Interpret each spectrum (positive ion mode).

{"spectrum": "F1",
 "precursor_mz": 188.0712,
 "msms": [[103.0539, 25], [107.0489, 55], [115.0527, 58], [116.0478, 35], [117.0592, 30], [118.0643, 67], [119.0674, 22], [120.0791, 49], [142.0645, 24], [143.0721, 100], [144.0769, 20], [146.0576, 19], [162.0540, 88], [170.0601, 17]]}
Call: Ion formula C11H10NO2+; adduct and structure open. Some main peaks are unassigned, so the spectrum may be mixed. RT = 80 s

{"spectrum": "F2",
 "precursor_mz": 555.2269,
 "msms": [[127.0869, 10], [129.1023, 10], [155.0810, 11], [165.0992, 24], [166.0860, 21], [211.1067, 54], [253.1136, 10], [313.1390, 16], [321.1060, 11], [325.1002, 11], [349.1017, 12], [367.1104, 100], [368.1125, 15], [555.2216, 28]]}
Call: Ion C22H36N4NaO11+, likely [M+Na]+ of C22H36N4O11; structure open. (p = 0.87). RT = 85 s.
Peak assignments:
  m/z 127.0869 C6H11N2O+
  m/z 129.1023 C6H13N2O+
  m/z 155.0810 C7H11N2O2+
  m/z 165.0992 C7H14N2NaO+
  m/z 166.0860 C9H12NO2+
  m/z 211.1067 C10H15N2O3+
  m/z 253.1136 C7H17N4O6+
  m/z 349.1017 C14H18N2NaO7+
  m/z 555.2216 C22H36N4NaO11+ precursor
Candidates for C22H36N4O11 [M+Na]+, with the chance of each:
  CC(=O)NCCCCC(NC(=O)CC(O)(CC(=O)NC(CCCCNC(C)=O)C(=O)O)C(=O)O)C(=O)O (in silico), p=20%
  not listed, p=80%

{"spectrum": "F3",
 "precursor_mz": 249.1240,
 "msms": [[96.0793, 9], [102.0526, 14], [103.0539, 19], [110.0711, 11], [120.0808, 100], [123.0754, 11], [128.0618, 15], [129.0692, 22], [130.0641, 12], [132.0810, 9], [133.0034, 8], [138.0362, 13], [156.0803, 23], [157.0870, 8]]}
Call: Ion C13H17N2O3+, likely [M+H]+ of C13H16N2O3; structure open. (p = 0.78). RT = 85 s.
Peak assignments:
  m/z 103.0539 C8H7+ (loss of C5H10N2O3)
  m/z 120.0808 C8H10N+ (loss of C5H7NO3)
  m/z 123.0754 C3H11N2O3+ (loss of C10H6)
  m/z 128.0618 C10H8+•
  m/z 129.0692 C10H9+ (loss of C3H8N2O3)
  m/z 130.0641 C9H8N+ (loss of C4H9NO3)
  m/z 132.0810 C9H10N+ (loss of C4H7NO3)
  m/z 156.0803 C11H10N+ (loss of C2H7NO3)

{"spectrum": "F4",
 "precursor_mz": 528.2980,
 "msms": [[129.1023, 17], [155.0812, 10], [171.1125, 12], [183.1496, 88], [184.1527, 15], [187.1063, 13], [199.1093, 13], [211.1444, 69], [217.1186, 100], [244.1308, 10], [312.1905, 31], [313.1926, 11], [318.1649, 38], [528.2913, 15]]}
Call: Low-mass fragments fit 129.1023 C6H13N2O+. No formula scored well. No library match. RT = 101 s

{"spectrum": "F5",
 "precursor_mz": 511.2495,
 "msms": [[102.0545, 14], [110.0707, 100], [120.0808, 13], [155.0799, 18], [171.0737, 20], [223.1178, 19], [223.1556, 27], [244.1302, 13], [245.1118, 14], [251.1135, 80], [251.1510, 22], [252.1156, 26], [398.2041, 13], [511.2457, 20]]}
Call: Low-mass fragments fit 120.0808 C8H10N+, 110.0707 C5H8N3+, 102.0545 C4H8NO2+. No formula scored well. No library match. RT = 104 s

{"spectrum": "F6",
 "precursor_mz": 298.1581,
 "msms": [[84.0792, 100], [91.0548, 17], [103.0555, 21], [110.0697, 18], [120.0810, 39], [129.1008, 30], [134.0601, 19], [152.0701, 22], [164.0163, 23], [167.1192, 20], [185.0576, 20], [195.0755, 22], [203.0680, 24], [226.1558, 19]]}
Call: Low-mass fragments fit 120.0810 C8H10N+, 91.0548 C7H7+. No formula scored well. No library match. RT = 104 s

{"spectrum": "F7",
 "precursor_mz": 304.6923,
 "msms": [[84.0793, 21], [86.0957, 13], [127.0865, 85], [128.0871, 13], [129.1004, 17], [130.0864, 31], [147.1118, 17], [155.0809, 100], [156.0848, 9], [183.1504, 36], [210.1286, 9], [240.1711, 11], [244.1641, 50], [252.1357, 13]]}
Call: Low-mass fragments fit 86.0957 C5H12N+. No formula scored well. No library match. RT = 105 s

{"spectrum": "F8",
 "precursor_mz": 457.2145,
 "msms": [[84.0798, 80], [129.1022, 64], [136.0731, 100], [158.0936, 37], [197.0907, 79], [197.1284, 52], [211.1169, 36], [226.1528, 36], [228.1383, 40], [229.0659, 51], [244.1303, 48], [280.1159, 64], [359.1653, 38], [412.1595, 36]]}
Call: Low-mass fragments fit 84.0798 C5H10N+. No formula scored well. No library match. RT = 106 s

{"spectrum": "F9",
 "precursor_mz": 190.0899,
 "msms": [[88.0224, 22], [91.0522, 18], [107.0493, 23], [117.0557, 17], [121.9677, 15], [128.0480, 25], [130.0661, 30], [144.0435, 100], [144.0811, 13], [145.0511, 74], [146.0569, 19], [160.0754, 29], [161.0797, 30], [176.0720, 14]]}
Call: No formula scored well. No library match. RT = 107 s

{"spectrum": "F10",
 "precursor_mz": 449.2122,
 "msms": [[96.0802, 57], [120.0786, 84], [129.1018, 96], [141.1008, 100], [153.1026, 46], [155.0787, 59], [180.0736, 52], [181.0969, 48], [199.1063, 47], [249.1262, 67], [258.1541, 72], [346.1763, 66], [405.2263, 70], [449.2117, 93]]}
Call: Low-mass fragments fit 153.1026 C8H13N2O+, 96.0802 C6H10N+. No formula scored well. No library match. RT = 109 s

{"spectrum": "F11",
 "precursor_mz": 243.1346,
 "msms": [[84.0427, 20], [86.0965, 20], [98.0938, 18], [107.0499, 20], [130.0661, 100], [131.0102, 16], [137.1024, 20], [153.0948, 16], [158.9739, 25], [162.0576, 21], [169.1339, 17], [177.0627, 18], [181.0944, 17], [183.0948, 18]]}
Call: Best ion formula, uncertain: C11H19N2O4+. This scan alone may not settle the call. Some main peaks are unassigned, so the spectrum may be mixed. RT = 110 s

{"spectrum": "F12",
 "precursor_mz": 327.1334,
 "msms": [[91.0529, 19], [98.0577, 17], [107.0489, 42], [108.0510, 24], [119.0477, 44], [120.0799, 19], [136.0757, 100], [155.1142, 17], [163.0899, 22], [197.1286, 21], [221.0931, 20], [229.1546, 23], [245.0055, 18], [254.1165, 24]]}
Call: Ion C18H19N2O4+, likely [M+H]+ of C18H18N2O4; structure open. RT = 110 s

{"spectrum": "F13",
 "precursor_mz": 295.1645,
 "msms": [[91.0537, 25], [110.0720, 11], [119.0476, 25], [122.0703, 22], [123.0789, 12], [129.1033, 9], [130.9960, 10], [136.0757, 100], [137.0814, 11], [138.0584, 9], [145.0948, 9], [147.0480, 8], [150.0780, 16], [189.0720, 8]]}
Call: [M+H]+ of C15H22N2O4; a weak lead is Ile-Tyr, CCC(C)C(N)C(=O)NC(Cc1ccc(O)cc1)C(=O)O or something close to it. (p = 0.58). RT = 117 s.
Peak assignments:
  m/z 91.0537 C7H7+
  m/z 136.0757 C8H10NO+ (loss of C7H13NO3)
  m/z 150.0780 C8H10N2O+•

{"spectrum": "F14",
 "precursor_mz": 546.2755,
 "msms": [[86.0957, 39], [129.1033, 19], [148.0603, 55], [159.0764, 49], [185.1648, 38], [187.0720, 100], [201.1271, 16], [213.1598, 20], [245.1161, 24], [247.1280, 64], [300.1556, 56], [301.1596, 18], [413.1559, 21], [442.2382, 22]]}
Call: Best ion formula, uncertain: C23H40N5O10+. This scan alone may not settle the call. (p = 0.50). RT = 118 s.
Peak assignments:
  m/z 86.0957 C5H12N+
  m/z 148.0603 C5H10NO4+
  m/z 159.0764 C6H11N2O3+
  m/z 185.1648 C10H21N2O+
  m/z 187.0720 C7H11N2O4+
  m/z 201.1271 C14H17O+
  m/z 213.1598 C11H21N2O2+
  m/z 245.1161 C15H17O3+
  m/z 247.1280 C10H19N2O5+
  m/z 300.1556 C13H22N3O5+
  m/z 413.1559 C18H25N2O9+ (loss of C5H15N3O)
  m/z 442.2382 C17H36N3O10+ (loss of C6H4N2)

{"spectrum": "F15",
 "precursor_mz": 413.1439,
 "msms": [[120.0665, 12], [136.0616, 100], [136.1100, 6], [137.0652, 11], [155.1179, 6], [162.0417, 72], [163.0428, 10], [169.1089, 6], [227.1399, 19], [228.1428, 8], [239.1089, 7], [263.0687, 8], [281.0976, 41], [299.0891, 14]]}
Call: [M+H]+ of C15H20N6O8; best candidate, uncertain: N6-Threonylcarbamoyladenosine, CC(O)C(NC(=O)Nc1ncnc2c1ncn2C1OC(CO)C(O)C1O)C(=O)O. (p = 0.52). RT = 120 s.
Peak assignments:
  m/z 136.0616 C5H6N5+
  m/z 155.1179 C8H15N2O+
  m/z 162.0417 C6H4N5O+
  m/z 169.1089 C7H13N4O+
  m/z 227.1399 C11H19N2O3+ (loss of C4H2N4O5)
  m/z 263.0687 C13H7N6O+ (loss of C2H14O7)
  m/z 299.0891 C13H11N6O3+ (loss of C2H10O5)
Candidates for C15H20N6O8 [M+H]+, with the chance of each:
  N6-Threonylcarbamoyladenosine, CC(O)C(NC(=O)Nc1ncnc2c1ncn2C1OC(CO)C(O)C1O)C(=O)O, p=52%
  not listed, p=48%

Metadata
Listed for the study as a whole: Staphylococcus aureus, Staphylococcus haemolyticus, Acinetobacter pittii, Pantoea conspicua
Instrument: maXis
Preparation in this study: 50% MeOH extraction of bacterial isolates; C18 reversed-phase UHPLC, Bruker maXis Impact QTOF, positive mode LC-MS/MS, 5 uL injection.
Extract: 50% methanol
Method: C18 reversed phase, positive mode, maXis Impact
Material: bacterial isolate extract
Dataset: Metabolome vs Metagenome Project
Tags: Bacteria, ISS
